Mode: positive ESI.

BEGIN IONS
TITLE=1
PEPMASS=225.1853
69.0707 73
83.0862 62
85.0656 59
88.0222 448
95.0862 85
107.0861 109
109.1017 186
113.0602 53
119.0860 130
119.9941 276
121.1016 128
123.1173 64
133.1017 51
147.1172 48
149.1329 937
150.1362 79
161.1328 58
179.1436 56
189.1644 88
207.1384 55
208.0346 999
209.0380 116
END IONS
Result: Ion formula probably C14H25O2+. Observed at 15.8 min.

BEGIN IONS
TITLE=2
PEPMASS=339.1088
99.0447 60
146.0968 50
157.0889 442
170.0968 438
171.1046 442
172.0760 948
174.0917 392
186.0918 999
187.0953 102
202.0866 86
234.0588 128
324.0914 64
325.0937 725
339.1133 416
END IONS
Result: Formula candidates: C17H15N4O4+, score 0.26. Low-mass fragments fit 146.0968 C10H12N+, 99.0447 C5H7O2+. Observed at 15.8 min.

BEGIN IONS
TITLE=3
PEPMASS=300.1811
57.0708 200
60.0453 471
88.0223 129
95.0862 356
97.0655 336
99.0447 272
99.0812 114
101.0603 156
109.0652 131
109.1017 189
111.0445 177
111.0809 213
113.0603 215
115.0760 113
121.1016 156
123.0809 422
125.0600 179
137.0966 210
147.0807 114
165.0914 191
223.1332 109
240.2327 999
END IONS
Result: The ion is C15H26NO5+. Estimated probability 0.98. Observed at 15.8 min.
Peaks:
57.0708 = C4H9+
95.0862 = C7H11+
97.0655 = C6H9O+
99.0447 = C5H7O2+
99.0812 = C6H11O+
101.0603 = C5H9O2+
109.0652 = C7H9O+
109.1017 = C8H13+
111.0445 = C6H7O2+
111.0809 = C7H11O+
113.0603 = C6H9O2+
115.0760 = C6H11O2+
121.1016 = C9H13+
123.0809 = C8H11O+
125.0600 = C7H9O2+
137.0966 = C9H13O+
147.0807 = C10H11O+
165.0914 = C10H13O2+
223.1332 = C13H19O3+ (loss of C2H7NO2)

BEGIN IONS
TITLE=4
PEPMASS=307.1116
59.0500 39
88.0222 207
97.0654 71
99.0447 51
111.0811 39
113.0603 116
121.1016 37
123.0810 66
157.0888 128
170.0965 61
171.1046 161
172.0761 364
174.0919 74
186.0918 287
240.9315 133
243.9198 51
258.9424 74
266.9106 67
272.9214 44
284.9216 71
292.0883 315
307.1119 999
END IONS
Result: Formula candidates: C15H19N2O3S+, score 0.71. Top candidate: [M+H]+ of C15H18N2O3S. If C15H19N2O3S+: assigned ions: 186.0918 C12H12NO+, 172.0761 C11H10NO+, 123.0810 C8H11O+, 121.1016 C9H13+, 113.0603 C6H9O2+, 111.0811 C7H11O+, 99.0447 C5H7O2+, 97.0654 C6H9O+, 88.0222 C3H6NS+, 59.0500 C3H7O+. Observed at 15.8 min.

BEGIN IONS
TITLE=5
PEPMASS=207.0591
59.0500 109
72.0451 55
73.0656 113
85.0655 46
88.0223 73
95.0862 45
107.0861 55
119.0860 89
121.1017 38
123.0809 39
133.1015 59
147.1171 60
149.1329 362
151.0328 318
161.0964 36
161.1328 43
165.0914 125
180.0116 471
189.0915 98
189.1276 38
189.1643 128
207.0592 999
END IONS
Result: Low-mass fragments fit 119.0860 C9H11+, 107.0861 C8H11+, 95.0862 C7H11+. Observed at 15.8 min.

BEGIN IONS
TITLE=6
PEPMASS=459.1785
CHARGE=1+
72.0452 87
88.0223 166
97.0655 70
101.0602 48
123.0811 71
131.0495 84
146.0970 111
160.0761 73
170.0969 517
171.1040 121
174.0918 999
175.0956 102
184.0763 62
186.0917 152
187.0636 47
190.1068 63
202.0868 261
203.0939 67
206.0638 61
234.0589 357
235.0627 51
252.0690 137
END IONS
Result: Low-mass fragments fit 146.0970 C10H12N+, 123.0811 C8H11O+, 97.0655 C6H9O+, 72.0452 C3H6NO+. Observed at 15.8 min.

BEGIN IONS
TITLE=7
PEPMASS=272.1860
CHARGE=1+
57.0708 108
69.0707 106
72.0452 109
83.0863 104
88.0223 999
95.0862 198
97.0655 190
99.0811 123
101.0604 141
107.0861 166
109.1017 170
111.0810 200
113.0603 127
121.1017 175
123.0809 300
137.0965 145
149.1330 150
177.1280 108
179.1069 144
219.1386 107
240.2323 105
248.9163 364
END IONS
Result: Ion C14H26NO4+, likely [M+NH4]+ of C14H22O4; structure open. Estimated probability 0.75. Observed at 15.8 min.
Peaks:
57.0708 = C4H9+
69.0707 = C5H9+
83.0863 = C6H11+
95.0862 = C7H11+
97.0655 = C6H9O+
99.0811 = C6H11O+
101.0604 = C5H9O2+
107.0861 = C8H11+
109.1017 = C8H13+
111.0810 = C7H11O+
113.0603 = C6H9O2+
121.1017 = C9H13+
123.0809 = C8H11O+
137.0965 = C9H13O+
149.1330 = C11H17+
177.1280 = C12H17O+ (loss of C2H9NO3)
179.1069 = C11H15O2+ (loss of C3H11NO2)
219.1386 = C14H19O2+ (loss of 2 H2O + NH3)

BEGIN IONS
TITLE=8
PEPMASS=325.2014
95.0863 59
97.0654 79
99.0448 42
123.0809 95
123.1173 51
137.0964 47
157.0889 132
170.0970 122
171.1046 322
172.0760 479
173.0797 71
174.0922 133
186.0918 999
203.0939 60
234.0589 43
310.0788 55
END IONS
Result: Low-mass fragments fit 123.1173 C9H15+, 123.0809 C8H11O+, 97.0654 C6H9O+, 95.0863 C7H11+. Observed at 15.8 min.

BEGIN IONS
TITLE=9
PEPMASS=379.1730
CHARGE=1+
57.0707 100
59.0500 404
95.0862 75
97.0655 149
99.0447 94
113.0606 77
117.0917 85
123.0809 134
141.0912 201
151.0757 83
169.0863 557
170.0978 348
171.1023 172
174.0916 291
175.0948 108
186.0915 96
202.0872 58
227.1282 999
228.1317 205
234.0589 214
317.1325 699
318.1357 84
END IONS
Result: Ion formula probably C18H28NaO7+. Another ion of the same compound would help confirm this. Estimated probability 0.77. Observed at 15.8 min.
Peaks:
57.0707 = C4H9+
59.0500 = C3H7O+
95.0862 = C7H11+
97.0655 = C6H9O+
99.0447 = C5H7O2+
113.0606 = C6H9O2+
117.0917 = C6H13O2+
123.0809 = C8H11O+
141.0912 = C8H13O2+
151.0757 = C9H11O2+
169.0863 = C9H13O3+
227.1282 = C12H19O4+

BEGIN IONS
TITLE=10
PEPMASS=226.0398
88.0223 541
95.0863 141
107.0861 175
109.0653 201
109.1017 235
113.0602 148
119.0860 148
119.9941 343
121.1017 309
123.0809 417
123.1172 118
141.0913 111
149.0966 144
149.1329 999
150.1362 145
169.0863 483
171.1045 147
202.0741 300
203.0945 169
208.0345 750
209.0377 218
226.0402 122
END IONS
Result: Low-mass fragments fit 109.0653 C7H9O+. Observed at 15.8 min.

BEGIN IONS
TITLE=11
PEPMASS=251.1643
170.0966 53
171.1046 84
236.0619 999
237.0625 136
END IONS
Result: The ion is C15H23O3+. Another ion of the same compound would help confirm this. Observed at 15.8 min.

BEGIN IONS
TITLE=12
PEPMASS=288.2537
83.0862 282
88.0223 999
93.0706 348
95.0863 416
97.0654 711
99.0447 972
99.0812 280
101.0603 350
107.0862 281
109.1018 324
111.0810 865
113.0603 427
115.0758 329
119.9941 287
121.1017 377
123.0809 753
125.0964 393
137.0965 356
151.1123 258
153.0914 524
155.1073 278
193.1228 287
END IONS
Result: Ion formula probably C16H34NO3+. Estimated probability 0.54. Observed at 15.8 min.
Peaks:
83.0862 = C6H11+
93.0706 = C7H9+
95.0863 = C7H11+
97.0654 = C6H9O+
99.0447 = C5H7O2+
99.0812 = C6H11O+
101.0603 = C5H9O2+
107.0862 = C8H11+
109.1018 = C8H13+
111.0810 = C7H11O+
113.0603 = C6H9O2+
115.0758 = C6H11O2+
121.1017 = C9H13+
123.0809 = C8H11O+
125.0964 = C8H13O+
137.0965 = C9H13O+
151.1123 = C10H15O+
153.0914 = C9H13O2+
155.1073 = C9H15O2+

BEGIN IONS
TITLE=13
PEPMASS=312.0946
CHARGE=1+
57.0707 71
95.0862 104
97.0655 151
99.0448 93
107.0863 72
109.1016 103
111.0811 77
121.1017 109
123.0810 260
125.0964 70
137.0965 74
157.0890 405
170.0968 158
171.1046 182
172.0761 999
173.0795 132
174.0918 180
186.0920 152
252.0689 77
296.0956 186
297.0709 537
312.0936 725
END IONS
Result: Low-mass fragments fit 123.0810 C8H11O+, 121.1017 C9H13+, 111.0811 C7H11O+, 109.1016 C8H13+, 107.0863 C8H11+, 99.0448 C5H7O2+, 97.0655 C6H9O+, 95.0862 C7H11+, 57.0707 C4H9+. Observed at 15.8 min.

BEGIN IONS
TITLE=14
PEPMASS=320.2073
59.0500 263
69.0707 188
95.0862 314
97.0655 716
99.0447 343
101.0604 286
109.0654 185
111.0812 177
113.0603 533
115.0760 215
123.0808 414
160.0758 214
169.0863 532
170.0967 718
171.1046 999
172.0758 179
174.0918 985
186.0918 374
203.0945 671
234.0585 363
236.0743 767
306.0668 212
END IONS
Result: Ion formula probably C15H30NO6+. Estimated probability 0.53. Observed at 15.8 min.
Peaks:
59.0500 = C3H7O+
69.0707 = C5H9+
95.0862 = C7H11+
97.0655 = C6H9O+
99.0447 = C5H7O2+
101.0604 = C5H9O2+
109.0654 = C7H9O+
111.0812 = C7H11O+
113.0603 = C6H9O2+
115.0760 = C6H11O2+
123.0808 = C8H11O+
160.0758 = C10H10NO+
169.0863 = C9H13O3+
172.0758 = C11H10NO+

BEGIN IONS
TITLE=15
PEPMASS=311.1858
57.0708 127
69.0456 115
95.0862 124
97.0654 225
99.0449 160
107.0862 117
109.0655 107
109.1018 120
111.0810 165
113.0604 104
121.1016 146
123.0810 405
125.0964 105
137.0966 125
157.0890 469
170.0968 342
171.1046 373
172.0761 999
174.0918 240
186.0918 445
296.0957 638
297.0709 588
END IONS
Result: Ion formula probably C17H27O5+. This spectrum alone may not be enough to confirm it. Some main peaks are unassigned, so the spectrum may be mixed. Observed at 15.8 min.

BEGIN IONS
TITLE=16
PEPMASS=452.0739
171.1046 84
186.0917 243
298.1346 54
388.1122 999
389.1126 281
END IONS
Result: Unassigned. Observed at 15.8 min.

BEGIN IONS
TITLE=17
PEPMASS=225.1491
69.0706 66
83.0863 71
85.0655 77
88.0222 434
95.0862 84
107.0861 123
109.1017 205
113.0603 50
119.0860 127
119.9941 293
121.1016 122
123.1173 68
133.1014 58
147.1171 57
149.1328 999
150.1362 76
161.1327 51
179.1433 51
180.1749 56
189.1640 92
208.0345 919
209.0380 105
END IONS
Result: The ion is C13H21O3+. Observed at 15.9 min.

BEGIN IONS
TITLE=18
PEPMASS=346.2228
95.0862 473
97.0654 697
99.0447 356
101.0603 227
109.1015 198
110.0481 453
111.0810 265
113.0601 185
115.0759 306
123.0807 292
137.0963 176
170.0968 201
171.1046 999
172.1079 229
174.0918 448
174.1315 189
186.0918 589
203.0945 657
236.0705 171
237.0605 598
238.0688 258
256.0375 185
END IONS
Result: Ion formula probably C17H32NO6+. This spectrum alone may not be enough to confirm it. Estimated probability 0.64. Observed at 15.9 min.
Peaks:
95.0862 = C7H11+
97.0654 = C6H9O+
99.0447 = C5H7O2+
101.0603 = C5H9O2+
109.1015 = C8H13+
111.0810 = C7H11O+
113.0601 = C6H9O2+
115.0759 = C6H11O2+
123.0807 = C8H11O+
137.0963 = C9H13O+
186.0918 = C12H12NO+

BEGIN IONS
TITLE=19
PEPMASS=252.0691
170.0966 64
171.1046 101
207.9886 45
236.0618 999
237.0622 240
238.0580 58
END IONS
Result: Ion formula probably C12H14NO3S+. Another ion of the same compound would help confirm this. Observed at 15.9 min.

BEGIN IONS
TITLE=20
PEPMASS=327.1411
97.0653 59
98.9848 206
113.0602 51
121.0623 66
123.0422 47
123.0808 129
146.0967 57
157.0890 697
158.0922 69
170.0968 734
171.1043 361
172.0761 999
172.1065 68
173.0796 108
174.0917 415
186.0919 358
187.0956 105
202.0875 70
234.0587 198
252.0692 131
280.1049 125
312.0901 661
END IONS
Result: Ion formula probably C14H24NaO7+. This spectrum alone may not be enough to confirm it. Some main peaks are unassigned, so the spectrum may be mixed. Observed at 15.9 min.

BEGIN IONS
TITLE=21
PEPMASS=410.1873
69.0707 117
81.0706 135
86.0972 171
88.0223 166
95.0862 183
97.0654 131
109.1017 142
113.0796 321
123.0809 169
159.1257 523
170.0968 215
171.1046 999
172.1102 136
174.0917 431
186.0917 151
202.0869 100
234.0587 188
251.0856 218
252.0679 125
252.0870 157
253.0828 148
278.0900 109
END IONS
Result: Low-mass fragments fit 123.0809 C8H11O+, 109.1017 C8H13+, 97.0654 C6H9O+, 95.0862 C7H11+, 86.0972 C5H12N+, 81.0706 C6H9+, 69.0707 C5H9+. Observed at 15.9 min.

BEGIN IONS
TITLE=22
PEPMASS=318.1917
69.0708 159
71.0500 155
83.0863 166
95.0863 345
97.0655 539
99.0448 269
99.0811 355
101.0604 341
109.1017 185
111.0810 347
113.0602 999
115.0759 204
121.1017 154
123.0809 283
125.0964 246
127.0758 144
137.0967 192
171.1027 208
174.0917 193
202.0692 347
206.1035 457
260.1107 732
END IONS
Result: Ion formula probably C15H28NO6+. Estimated probability 0.54. Observed at 15.9 min.
Peaks:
69.0708 = C5H9+
71.0500 = C4H7O+
83.0863 = C6H11+
95.0863 = C7H11+
97.0655 = C6H9O+
99.0448 = C5H7O2+
99.0811 = C6H11O+
101.0604 = C5H9O2+
109.1017 = C8H13+
111.0810 = C7H11O+
113.0602 = C6H9O2+
115.0759 = C6H11O2+
121.1017 = C9H13+
123.0809 = C8H11O+
125.0964 = C8H13O+
127.0758 = C7H11O2+
137.0967 = C9H13O+
206.1035 = C8H16NO5+

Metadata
Source given for the study: environmental samples
Method: amino acid targeted analysis
Material: fracking fluid
Dataset: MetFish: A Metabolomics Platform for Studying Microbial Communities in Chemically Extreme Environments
